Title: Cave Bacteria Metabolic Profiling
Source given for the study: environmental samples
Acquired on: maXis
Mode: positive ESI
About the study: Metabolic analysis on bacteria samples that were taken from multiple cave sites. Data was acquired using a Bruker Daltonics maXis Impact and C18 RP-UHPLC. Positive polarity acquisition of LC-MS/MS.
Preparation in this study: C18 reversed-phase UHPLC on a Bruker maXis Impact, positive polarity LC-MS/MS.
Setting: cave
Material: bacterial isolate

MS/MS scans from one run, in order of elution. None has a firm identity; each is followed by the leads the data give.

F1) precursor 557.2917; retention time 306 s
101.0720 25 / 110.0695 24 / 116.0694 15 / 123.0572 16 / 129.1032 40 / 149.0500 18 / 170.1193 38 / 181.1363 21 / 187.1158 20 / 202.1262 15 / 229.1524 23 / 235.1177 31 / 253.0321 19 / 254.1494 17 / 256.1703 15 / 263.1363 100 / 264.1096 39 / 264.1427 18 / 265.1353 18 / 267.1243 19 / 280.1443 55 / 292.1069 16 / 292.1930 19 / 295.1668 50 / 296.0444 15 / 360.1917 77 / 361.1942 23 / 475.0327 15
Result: Ion formula probably C36H37N4O2+. Another ion of the same compound would help confirm this. (p = 0.56).
Peak formulas, by exact mass: 101.0720: C4H9N2O+; 110.0695: C5H8N3+; 123.0572: C6H7N2O+; 129.1032: C6H13N2O+; 170.1193: C9H16NO2+; 235.1177: C11H15N4O2+; 256.1703: C17H22NO+; 265.1353: C17H17N2O+; 267.1243: C15H15N4O+; 280.1443: C17H18N3O+; 292.1069: C17H14N3O2+; 295.1668: C20H23O2+

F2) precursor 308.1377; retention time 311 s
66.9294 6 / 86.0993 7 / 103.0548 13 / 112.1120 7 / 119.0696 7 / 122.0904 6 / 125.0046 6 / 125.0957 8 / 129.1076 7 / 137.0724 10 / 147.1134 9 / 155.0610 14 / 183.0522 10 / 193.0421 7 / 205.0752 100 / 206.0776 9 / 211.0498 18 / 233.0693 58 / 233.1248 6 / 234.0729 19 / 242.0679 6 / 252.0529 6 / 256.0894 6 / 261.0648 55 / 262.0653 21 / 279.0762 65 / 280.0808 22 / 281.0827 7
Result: Small ions: 119.0696 C5H11O3+, 112.1120 C7H14N+, 103.0548 C8H7+.

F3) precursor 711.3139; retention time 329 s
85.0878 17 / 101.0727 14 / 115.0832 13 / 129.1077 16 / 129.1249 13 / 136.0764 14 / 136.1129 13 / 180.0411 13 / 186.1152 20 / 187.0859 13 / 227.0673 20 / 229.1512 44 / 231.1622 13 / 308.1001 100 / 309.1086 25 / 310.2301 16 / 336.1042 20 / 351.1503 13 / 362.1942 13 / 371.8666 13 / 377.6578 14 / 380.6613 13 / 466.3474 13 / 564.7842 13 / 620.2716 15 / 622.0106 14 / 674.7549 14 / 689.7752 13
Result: Small ions: 136.1129 C9H14N+, 101.0727 C4H9N2O+.

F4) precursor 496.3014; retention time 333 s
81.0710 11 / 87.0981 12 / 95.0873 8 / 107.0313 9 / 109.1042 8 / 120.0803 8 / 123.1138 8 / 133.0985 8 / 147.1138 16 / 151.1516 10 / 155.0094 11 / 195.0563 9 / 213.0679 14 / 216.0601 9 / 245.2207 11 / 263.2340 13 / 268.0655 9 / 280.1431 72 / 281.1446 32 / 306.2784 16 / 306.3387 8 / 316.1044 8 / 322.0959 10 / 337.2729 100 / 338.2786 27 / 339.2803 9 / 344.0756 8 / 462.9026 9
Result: Small ions: 95.0873 C7H11+, 81.0710 C6H9+.

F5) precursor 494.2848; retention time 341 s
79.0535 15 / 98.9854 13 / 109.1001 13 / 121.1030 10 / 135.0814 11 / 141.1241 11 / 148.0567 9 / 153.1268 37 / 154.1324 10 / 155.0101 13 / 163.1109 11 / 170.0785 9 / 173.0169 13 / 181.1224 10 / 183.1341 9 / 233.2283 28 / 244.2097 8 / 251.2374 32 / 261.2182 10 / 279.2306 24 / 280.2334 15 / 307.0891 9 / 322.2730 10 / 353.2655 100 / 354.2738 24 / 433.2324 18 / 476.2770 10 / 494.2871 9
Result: A weak lead: PE 18:1, C23H44NO8P, [M+H]+. (p = 0.58).
Peak formulas, by exact mass: 79.0535: C6H7+; 98.9854: H4O4P+; 109.1001: C8H13+; 121.1030: C9H13+; 135.0814: C9H11O+; 153.1268: C10H17O+; 155.0101: C3H8O5P+; 163.1109: C11H15O+; 181.1224: C11H17O2+; 233.2283: C17H29+; 251.2374: C17H31O+; 279.2306: C18H31O2+; 322.2730: C20H36NO2+ loss of C3H9O6P; 353.2655: C21H37O4+ loss of C2H8NO4P; 354.2738: C17H41NO4P+ loss of C6H4O4; 433.2324: C21H38O7P+ loss of C2H7NO; 476.2770: C23H43NO7P+ loss of H2O; 494.2871: precursor

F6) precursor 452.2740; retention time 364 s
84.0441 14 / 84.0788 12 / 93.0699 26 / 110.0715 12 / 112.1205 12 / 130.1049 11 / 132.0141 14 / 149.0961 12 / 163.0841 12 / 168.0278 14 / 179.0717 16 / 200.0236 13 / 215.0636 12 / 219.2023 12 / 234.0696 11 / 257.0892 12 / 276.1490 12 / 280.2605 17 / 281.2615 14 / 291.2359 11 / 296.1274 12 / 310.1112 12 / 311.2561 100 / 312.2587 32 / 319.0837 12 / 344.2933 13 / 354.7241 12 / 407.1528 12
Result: A weak lead: LPE 16:1, C21H42NO7P, [M+H]+. This scan alone may not settle the call. (p = 0.58).
Peak formulas, by exact mass: 84.0441: C4H6NO+; 93.0699: C7H9+; 149.0961: C10H13O+; 168.0278: C7H6NO4+; 179.0717: C10H11O3+; 280.2605: C18H34NO+ loss of C3H9O6P; 296.1274: C11H23NO6P+ loss of C10H20O; 311.2561: C19H35O3+ loss of C2H8NO4P

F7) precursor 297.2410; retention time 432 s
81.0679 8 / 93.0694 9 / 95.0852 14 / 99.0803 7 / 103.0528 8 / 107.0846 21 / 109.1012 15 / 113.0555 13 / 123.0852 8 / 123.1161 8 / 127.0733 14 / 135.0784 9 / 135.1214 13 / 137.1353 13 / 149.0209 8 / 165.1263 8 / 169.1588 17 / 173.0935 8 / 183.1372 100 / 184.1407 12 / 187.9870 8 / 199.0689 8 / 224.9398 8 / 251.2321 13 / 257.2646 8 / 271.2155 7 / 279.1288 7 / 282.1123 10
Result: Ion formula probably C18H33O3+. (p = 0.59).
Peak formulas, by exact mass: 93.0694: C7H9+; 95.0852: C7H11+; 99.0803: C6H11O+ loss of C12H22O2; 103.0528: C8H7+ loss of C10H26O3; 107.0846: C8H11+ loss of C10H22O3; 109.1012: C8H13+ loss of C10H20O3; 123.1161: C9H15+ loss of C9H18O3; 165.1263: C11H17O+ loss of C7H16O2; 169.1588: C11H21O+ loss of C7H12O2; 183.1372: C11H19O2+ loss of C7H14O

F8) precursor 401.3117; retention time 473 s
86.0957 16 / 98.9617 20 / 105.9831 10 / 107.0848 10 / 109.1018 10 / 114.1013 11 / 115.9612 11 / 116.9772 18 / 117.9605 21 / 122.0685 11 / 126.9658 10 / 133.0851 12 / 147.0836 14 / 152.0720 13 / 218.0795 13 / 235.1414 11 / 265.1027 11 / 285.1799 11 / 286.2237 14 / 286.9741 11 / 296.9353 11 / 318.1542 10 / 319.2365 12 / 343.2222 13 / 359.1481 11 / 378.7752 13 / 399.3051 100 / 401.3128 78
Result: Small ions: 109.1018 C8H13+, 86.0957 C5H12N+. Commonly read as 86.0957 (leucine or isoleucine immonium), though other structures fit.

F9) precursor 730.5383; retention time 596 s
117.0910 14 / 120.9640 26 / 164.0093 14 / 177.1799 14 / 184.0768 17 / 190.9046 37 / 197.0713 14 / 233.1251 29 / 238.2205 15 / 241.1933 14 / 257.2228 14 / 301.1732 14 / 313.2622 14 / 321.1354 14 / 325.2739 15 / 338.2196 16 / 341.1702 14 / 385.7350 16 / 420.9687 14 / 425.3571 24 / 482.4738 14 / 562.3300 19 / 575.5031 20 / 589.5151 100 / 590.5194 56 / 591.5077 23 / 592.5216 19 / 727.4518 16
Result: Ion formula probably C40H77NO8P+. (p = 0.80).
Peak formulas, by exact mass: 117.0910: C6H13O2+; 164.0093: C4H7NO4P+; 184.0768: C12H10NO+; 241.1933: C18H25+; 325.2739: C20H37O3+; 482.4738: C34H60N+; 575.5031: C37H67O4+ loss of C3H10NO4P
